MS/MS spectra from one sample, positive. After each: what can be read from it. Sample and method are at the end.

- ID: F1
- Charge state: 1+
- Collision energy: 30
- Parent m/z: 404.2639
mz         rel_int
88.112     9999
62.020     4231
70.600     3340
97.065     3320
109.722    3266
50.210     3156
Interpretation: Tentative composition C20H38NO7+. This scan alone may not settle the call. Much of the strong signal is not assigned to this ion. RT 387 s.

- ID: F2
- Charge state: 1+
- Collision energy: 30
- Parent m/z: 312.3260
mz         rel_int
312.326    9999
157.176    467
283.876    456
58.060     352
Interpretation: Tentative composition C20H42NO+. This scan alone may not settle the call. RT 386 s.

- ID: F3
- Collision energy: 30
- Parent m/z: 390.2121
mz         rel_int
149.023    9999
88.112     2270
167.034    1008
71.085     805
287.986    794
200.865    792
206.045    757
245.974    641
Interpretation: Small ions: 88.112 C5H14N+, 71.085 C5H11+. No confident formula. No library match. The spectrum may be mixed. RT 387 s.

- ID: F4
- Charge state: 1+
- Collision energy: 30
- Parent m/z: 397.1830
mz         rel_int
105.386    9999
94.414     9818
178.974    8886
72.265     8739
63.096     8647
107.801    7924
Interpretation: Tentative composition C18H30NaO8+. This scan alone may not settle the call. Much of the strong signal is not assigned to this ion. RT 387 s.

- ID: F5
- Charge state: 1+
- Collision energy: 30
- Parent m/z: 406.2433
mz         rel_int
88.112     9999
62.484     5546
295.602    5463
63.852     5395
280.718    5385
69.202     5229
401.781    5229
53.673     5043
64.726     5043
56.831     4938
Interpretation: Tentative composition C19H36NO8+. This scan alone may not settle the call. Much of the strong signal is not assigned to this ion. RT 384 s.

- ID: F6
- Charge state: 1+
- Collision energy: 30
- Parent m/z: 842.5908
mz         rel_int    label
184.073    9999       C5H15NO4P+
Interpretation: C46H85NO10P+; most likely C46H84NO10P as [M+H]+. No structure assigned. Confidence 0.81. RT 384 s.

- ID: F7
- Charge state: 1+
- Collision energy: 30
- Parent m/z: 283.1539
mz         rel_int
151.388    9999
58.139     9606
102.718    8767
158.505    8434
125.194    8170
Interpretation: Tentative composition C15H23O5+. Another ion of the same compound would help confirm this. Much of the strong signal is not assigned to this ion. The spectrum may be mixed. RT 384 s.

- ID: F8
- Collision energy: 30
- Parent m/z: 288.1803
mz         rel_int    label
106.086    9999       C4H12NO2+ loss of C10H14O3
88.076     6518       C4H10NO+
66.436     2502
79.841     2479
58.838     2275
85.480     2203
Interpretation: Composition C14H26NO5+; not identified further. Confidence 0.98. The spectrum may be mixed. RT 388 s.

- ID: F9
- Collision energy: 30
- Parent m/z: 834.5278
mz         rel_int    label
184.073    9999       C5H15NO4P+
645.485    369
125.001    281
94.047     269
290.984    260
767.617    249
775.490    231
100.026    230
564.405    214
Interpretation: Tentative composition C46H77NO10P+. Confidence 0.80. The spectrum may be mixed. RT 385 s.
Possible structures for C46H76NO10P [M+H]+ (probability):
CCC=CCC=CCC=CCCCCCCCC(=O)OCC(COP(=O)([O-])OCC[N+](C)(C)C)OC(=O)CCCC=CCC1C=CC(=O)C1C=CC(O)CCCCC 0.08
CCCCCC=CCC=CCC=CCCCCC(=O)OCC(COP(=O)([O-])OCC[N+](C)(C)C)OC(=O)CCCC=CCC1C=CC(=O)C1C=CC(O)CCCCC 0.05
other 0.87

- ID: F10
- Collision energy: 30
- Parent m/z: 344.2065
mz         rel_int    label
88.112     9999       C5H14N+
61.783     2096
62.159     2065
64.890     1969
Interpretation: Tentative composition C17H30NO6+. Another ion of the same compound would help confirm this. Confidence 0.79. The spectrum may be mixed. RT 385 s.

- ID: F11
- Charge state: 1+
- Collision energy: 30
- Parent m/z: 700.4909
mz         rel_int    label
184.073    9999       C5H15NO4P+
88.112     674        C5H14N+
554.263    668
83.190     592
Interpretation: Probably PC 30:3, C38H70NO8P, as [M+H]+. Confidence 0.72. RT 386 s.

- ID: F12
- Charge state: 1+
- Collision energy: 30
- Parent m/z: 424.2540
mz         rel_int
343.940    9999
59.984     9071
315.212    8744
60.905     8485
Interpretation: Tentative composition C19H38NO9+. Another ion of the same compound would help confirm this. Much of the strong signal is not assigned to this ion. RT 383 s.

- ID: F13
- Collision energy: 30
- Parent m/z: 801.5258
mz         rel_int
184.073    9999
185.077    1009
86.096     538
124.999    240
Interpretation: Probably PC 38:9, C46H74NO8P, as [M+H]+. What was isolated is the M+1 isotope of that ion. Confidence 0.89. RT 385 s.

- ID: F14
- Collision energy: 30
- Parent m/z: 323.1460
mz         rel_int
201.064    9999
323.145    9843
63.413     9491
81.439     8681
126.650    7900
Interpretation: Tentative composition C15H24NaO6+. Another ion of the same compound would help confirm this. Much of the strong signal is not assigned to this ion. RT 387 s.

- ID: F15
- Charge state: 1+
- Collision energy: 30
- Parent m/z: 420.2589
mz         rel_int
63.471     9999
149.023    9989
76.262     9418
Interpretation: Tentative composition C20H38NO8+. This scan alone may not settle the call. Much of the strong signal is not assigned to this ion. RT 387 s.

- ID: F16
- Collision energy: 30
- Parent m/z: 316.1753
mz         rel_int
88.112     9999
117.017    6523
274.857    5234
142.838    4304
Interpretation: Tentative composition C15H26NO6+. This scan alone may not settle the call. The spectrum may be mixed. RT 386 s.

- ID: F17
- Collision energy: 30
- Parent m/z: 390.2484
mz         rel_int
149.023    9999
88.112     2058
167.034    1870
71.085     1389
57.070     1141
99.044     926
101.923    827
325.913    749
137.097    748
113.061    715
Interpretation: Small ions: 99.044 C5H7O2+, 88.112 C5H14N+, 71.085 C5H11+, 57.070 C4H9+. No confident formula. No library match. RT 385 s.

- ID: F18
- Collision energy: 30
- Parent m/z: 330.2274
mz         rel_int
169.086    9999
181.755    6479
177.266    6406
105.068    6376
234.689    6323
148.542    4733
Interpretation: Tentative composition C17H32NO5+. This scan alone may not settle the call. Much of the strong signal is not assigned to this ion. The spectrum may be mixed. RT 385 s.

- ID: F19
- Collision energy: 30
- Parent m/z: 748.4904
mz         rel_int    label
184.073    9999
619.476    2096
146.981    1803       C2H5NaO4P+
105.070    1623       C8H9+
565.420    1550
265.256    1302
Interpretation: Tentative composition C40H72NNaO8P+. Another ion of the same compound would help confirm this. Confidence 0.82. RT 383 s.

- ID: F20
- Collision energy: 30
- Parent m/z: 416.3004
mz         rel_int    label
88.112     9999       C5H14N+
119.086    3403       C9H11+
163.460    2964
102.128    2600       C6H16N+
Interpretation: Tentative composition C22H42NO6+. This scan alone may not settle the call. Confidence 0.79. The spectrum may be mixed. RT 385 s.

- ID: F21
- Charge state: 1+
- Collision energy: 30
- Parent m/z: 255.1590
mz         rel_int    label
123.081    9999       C8H11O+ loss of C6H12O3
111.044    9145       C6H7O2+ loss of C8H16O2
109.100    7201       C8H13+ loss of C6H10O4
Interpretation: Composition C14H23O4+; not identified further. Confidence 0.94. The spectrum may be mixed. RT 384 s.

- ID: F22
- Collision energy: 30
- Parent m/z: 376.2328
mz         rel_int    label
88.112     9999       C5H14N+
99.044     7729       C5H7O2+
113.060    6210       C6H9O2+
59.060     5878
123.081    5639       C8H11O+
212.204    4621
101.060    4409       C5H9O2+
300.834    4162
Interpretation: Tentative composition C18H34NO7+. This scan alone may not settle the call. Confidence 0.88. RT 385 s.

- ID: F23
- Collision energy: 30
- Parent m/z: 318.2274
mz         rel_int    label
99.044     9999       C5H7O2+
97.065     5463       C6H9O+
115.075    3779       C6H11O2+
101.060    3545       C5H9O2+
Interpretation: Tentative composition C16H32NO5+. This scan alone may not settle the call. Confidence 0.82. The spectrum may be mixed. RT 384 s.

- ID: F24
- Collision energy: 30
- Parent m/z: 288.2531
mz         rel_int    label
106.086    9999       C4H12NO2+ loss of C12H22O
88.075     4858       C4H10NO+
227.198    2035
256.692    1885
77.702     1567
50.557     1523
102.478    1514
54.437     1478
Interpretation: [M+H]+ of C16H33NO3: Lauryl diethanolamide, CCCCCCCCCCCC(=O)N(CCO)CCO, or an isomer much like it. Class: Fatty Acyls. Confidence 0.99. The spectrum may be mixed. RT 386 s.
Possible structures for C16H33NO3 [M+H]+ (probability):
Lauryl diethanolamide, CCCCCCCCCCCC(=O)N(CCO)CCO 0.16
other 0.84

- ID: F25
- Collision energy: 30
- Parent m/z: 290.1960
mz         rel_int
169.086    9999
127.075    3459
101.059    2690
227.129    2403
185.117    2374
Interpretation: C14H28NO5+; most likely C14H24O5 as [M+NH4]+. No structure assigned. The spectrum may be mixed. RT 388 s.

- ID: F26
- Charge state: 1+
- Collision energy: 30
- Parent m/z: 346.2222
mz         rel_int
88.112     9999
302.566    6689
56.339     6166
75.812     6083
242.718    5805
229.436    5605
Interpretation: Tentative composition C17H32NO6+. This scan alone may not settle the call. Much of the strong signal is not assigned to this ion. RT 386 s.

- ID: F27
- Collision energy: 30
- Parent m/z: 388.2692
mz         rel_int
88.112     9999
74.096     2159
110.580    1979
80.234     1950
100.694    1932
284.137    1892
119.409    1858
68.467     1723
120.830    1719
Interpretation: Tentative composition C20H38NO6+. This scan alone may not settle the call. Much of the strong signal is not assigned to this ion. The spectrum may be mixed. RT 383 s.

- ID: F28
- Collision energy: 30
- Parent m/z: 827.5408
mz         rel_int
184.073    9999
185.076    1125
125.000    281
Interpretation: Lipid PC 40:10 (C48H76NO8P, [M+H]+); chains and positions are not fixed. What was isolated is the M+1 isotope of that ion. Confidence 0.92. RT 387 s.

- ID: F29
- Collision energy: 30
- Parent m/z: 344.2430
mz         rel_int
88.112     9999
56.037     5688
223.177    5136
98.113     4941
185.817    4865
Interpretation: Tentative composition C18H34NO5+. This scan alone may not settle the call. Much of the strong signal is not assigned to this ion. The spectrum may be mixed. RT 384 s.

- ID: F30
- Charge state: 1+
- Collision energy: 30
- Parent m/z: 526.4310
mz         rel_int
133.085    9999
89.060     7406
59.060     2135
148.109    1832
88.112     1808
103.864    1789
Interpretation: Tentative composition C27H60NO8+. This scan alone may not settle the call. Confidence 0.70. The spectrum may be mixed. RT 384 s.

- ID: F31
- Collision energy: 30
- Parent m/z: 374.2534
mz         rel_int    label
88.112     9999       C5H14N+
113.059    5908       C6H9O2+
50.258     4328
52.319     4255
Interpretation: Tentative composition C19H36NO6+. This scan alone may not settle the call. Confidence 0.88. RT 388 s.

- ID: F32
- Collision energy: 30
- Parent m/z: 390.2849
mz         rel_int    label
149.023    9999       C8H5O3+
167.034    1356       C8H7O4+
88.112     922        C5H14N+
71.085     734        C5H11+
57.070     666        C4H9+
99.099     454
Interpretation: Tentative composition C20H40NO6+. Another ion of the same compound would help confirm this. Confidence 0.82. The spectrum may be mixed. RT 384 s.

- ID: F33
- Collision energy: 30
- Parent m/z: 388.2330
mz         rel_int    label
88.112     9999       C5H14N+
244.733    1822
227.168    1744
323.321    1687
Interpretation: Tentative composition C19H34NO7+. Another ion of the same compound would help confirm this. Confidence 0.81. The spectrum may be mixed. RT 385 s.

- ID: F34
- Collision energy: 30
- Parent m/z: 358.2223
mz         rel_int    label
88.112     9999       C5H14N+
74.097     3298       C4H12N+
75.223     2885
102.128    2800       C6H16N+
314.517    2778
98.517     2649
Interpretation: Tentative composition C18H32NO6+. Another ion of the same compound would help confirm this. Confidence 0.83. The spectrum may be mixed. RT 384 s.

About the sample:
Mass spectrometer: Thermo Orbitrap ID-X Tribrid
Run type: pooled QC
Method: positive mode lipidomics, C18
This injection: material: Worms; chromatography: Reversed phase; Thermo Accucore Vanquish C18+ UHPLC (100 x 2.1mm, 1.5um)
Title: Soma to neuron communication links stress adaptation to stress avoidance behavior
